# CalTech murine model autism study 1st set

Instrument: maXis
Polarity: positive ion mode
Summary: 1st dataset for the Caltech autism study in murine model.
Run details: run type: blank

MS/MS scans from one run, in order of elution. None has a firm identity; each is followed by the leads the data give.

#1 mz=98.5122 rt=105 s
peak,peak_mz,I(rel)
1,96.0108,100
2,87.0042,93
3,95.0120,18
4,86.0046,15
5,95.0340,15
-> No confident match or formula.

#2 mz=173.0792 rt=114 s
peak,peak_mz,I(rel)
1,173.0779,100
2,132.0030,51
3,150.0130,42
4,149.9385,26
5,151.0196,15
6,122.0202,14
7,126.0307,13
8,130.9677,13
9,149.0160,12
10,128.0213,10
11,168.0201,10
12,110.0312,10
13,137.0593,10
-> Best ion formula, uncertain: C6H14NaO4+. The call may need more than this one scan. Much of the strong signal is not assigned to this ion.

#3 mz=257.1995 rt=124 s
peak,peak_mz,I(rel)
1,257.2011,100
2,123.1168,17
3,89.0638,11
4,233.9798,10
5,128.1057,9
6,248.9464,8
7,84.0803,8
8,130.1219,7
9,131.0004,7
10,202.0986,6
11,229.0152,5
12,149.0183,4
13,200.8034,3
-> No annotation.

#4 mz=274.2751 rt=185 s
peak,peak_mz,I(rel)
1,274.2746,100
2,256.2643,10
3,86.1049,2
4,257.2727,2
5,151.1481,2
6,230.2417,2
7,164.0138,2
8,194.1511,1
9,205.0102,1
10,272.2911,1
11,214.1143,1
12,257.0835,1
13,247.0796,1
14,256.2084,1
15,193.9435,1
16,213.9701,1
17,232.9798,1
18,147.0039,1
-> Best ion formula, uncertain: C16H36NO2+. This scan alone may not settle the call.

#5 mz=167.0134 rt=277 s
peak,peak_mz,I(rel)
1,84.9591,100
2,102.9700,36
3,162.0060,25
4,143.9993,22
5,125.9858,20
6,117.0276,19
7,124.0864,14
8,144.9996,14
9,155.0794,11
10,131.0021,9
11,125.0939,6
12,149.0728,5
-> Reads as inorganic or metal-containing ion. This scan alone may not settle the call. Confidence 0.53.

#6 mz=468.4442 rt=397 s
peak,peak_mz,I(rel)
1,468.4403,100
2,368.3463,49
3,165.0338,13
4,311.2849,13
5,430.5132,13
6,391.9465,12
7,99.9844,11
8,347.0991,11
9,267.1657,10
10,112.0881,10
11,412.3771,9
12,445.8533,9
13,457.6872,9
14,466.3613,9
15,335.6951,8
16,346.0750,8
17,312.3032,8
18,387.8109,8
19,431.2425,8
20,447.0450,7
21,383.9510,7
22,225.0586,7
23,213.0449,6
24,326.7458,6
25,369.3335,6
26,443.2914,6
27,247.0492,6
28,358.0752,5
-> Best ion formula, uncertain: C29H58NO3+. This scan alone may not settle the call.

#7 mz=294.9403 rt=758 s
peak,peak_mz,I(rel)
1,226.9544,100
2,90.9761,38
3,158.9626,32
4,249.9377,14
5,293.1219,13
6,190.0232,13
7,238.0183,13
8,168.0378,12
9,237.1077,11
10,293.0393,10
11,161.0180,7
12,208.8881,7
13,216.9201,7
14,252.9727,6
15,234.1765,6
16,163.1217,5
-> Reads as inorganic or metal-containing ion. Confidence 0.80.

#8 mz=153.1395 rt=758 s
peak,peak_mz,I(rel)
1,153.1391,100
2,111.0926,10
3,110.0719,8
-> Best ion formula, uncertain: C9H17N2+. This scan alone may not settle the call.

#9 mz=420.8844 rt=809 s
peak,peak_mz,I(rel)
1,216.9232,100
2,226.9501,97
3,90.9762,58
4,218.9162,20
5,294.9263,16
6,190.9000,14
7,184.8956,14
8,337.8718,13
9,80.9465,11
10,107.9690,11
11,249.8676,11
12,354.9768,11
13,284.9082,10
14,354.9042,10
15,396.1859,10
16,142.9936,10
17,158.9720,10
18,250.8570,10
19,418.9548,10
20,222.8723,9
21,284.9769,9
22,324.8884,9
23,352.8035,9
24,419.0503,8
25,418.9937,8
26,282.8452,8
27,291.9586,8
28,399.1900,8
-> Reads as inorganic or metal-containing ion. This scan alone may not settle the call. Confidence 0.74.

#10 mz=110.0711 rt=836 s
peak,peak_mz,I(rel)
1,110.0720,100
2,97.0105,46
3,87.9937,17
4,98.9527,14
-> C5H8N3+; most likely C5H7N3 as [M+H]+. No structure assigned.

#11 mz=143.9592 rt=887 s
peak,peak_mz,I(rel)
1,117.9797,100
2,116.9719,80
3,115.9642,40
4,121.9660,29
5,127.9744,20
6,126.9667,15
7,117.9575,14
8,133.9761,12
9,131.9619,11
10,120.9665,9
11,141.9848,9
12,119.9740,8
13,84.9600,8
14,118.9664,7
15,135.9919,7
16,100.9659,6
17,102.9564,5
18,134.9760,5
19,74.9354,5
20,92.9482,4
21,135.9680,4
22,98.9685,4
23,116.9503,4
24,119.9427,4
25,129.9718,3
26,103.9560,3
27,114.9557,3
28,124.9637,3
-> Reads as inorganic or metal-containing ion. Confidence 0.80.

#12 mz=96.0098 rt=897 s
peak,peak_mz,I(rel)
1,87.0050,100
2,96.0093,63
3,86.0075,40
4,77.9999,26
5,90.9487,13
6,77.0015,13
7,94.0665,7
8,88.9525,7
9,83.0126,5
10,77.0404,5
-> Losses from the precursor: H2O to 77.9999.

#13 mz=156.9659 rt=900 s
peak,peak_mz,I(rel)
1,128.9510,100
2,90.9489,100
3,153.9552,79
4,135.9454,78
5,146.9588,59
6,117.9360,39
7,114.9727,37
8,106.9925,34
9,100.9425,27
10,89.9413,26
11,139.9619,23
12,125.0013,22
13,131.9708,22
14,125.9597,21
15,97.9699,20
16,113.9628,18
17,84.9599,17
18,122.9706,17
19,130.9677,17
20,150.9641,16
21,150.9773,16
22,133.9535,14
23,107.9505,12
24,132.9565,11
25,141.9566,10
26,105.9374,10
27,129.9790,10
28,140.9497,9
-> Reads as inorganic or metal-containing ion. Confidence 0.80.
